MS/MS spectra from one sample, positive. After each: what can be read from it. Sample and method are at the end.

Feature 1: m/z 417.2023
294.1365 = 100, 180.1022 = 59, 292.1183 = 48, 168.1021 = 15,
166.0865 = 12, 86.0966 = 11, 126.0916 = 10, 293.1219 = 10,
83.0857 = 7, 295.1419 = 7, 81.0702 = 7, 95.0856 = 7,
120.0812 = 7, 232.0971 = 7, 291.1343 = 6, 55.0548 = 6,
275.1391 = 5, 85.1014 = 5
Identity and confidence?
Candidate ion formulas, none certain: C22H29N2O6+, score 0.74. The first would be C22H28N2O6 as [M+H]+. Under C22H29N2O6+: assigned ions: 292.1183 C15H18NO5+, 291.1343 C15H19N2O4+, 275.1391 C15H19N2O3+, 232.0971 C13H14NO3+, 180.1022 C10H14NO2+, 168.1021 C9H14NO2+, 166.0865 C9H12NO2+, 126.0916 C7H12NO+, 120.0812 C8H10N+, 95.0856 C7H11+, 86.0966 C5H12N+, 85.1014 C6H13+, 83.0857 C6H11+, 81.0702 C6H9+, 55.0548 C4H7+. RT 208 s.

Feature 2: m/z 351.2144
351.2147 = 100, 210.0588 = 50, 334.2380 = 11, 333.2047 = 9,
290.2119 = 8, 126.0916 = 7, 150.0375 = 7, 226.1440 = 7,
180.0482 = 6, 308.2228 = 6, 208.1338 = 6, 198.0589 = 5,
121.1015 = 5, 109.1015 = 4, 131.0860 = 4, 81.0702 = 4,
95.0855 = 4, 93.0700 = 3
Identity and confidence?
Best ion formula, uncertain: C18H32NaO5+. This spectrum alone may not be enough to confirm it. RT 209 s.

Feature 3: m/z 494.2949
414.3372 = 100 "C27H44NO2+ (loss of SO3)", 247.1696 = 51 "C16H23O2+", 396.3264 = 41 "C27H42NO+ (loss of H2O4S)", 415.3401 = 35,
479.2643 = 34, 99.0443 = 32 "C5H7O2+", 425.2330 = 25, 461.2547 = 20,
180.1023 = 17 "C10H14NO2+", 407.2224 = 17, 494.2934 = 17 "C27H44NO5S+ precursor", 71.0495 = 12 "C4H7O+",
397.3305 = 12, 184.0740 = 11 "C9H12O4+•", 206.0819 = 11 "C11H12NO3+", 207.1389 = 11 "C13H19O2+",
191.1073 = 10 "C12H15O2+", 229.1587 = 9 "C16H21O+"
Best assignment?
Likely formula C27H43NO5S ([M+H]+, ion C27H44NO5S+). This scan alone may not settle the call. Estimated probability 0.75. RT 211 s.

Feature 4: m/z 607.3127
180.1023 = 100 "C10H14NO2+", 303.1707 = 38 "C17H23N2O3+", 257.1651 = 14 "C16H21N2O+", 181.1058 = 10,
89.0599 = 8, 124.0759 = 8 "C7H10NO+", 304.1735 = 7, 301.1553 = 7 "C17H21N2O3+"
Identity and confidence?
Best ion formula, uncertain: C33H43N4O7+. Class: Tetrapyrroles and derivatives. Estimated probability 0.89. RT 208 s.

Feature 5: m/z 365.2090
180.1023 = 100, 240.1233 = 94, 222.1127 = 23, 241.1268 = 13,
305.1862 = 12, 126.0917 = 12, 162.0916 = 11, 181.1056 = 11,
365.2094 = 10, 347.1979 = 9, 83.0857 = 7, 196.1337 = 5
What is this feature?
Fragments with one fitting formula: 126.0917 C7H12NO+, 83.0857 C6H11+. RT 208 s.

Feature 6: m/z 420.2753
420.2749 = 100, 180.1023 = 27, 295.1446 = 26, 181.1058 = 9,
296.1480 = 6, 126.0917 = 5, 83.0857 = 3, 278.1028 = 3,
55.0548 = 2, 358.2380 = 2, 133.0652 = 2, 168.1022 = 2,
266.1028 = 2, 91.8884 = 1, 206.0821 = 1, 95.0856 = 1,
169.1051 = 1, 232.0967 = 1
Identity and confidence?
Fragments with one fitting formula: 126.0917 C7H12NO+, 83.0857 C6H11+, 55.0548 C4H7+. RT 210 s.

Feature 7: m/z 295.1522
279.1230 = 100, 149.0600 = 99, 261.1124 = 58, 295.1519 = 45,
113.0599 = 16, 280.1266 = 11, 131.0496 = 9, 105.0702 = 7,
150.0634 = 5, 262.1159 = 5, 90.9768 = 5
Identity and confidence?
Composition C14H24NaO5+; not identified further. This ion alone may not settle the call. RT 210 s.

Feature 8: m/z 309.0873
309.0873 = 100 "C17H13N2O4+ precursor", 263.0818 = 90 "C16H11N2O2+ (loss of CH2O2)", 281.0923 = 46 "C16H13N2O3+ (loss of CO)", 156.0116 = 16,
264.0852 = 15, 156.0770 = 15, 108.0446 = 8 "C6H6NO+", 282.0962 = 7,
245.1036 = 5, 291.1953 = 4
What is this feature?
Likely Flazin, O=C(O)c1cc2c([nH]c3ccccc32)c(-c2ccc(CO)o2)n1 (C17H12N2O4, [M+H]+). Class: Harmala alkaloids. Estimated probability 0.78. RT 207 s.
Candidates for C17H12N2O4 [M+H]+, with the chance of each: Flazin, O=C(O)c1cc2c([nH]c3ccccc32)c(-c2ccc(CO)o2)n1, p=78%; something else, p=22%

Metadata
Organism: Homo sapiens
Instrument: Q Exactive
Preparation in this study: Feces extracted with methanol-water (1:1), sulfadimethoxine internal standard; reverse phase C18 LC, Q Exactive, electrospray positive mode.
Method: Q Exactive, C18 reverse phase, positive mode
Material: feces
Extract: methanol-water (1:1)
Treatment: vegan diet
Material form: aqueous
Dataset: NIST Human Fecal Material Standards Positive Polarity
Accession: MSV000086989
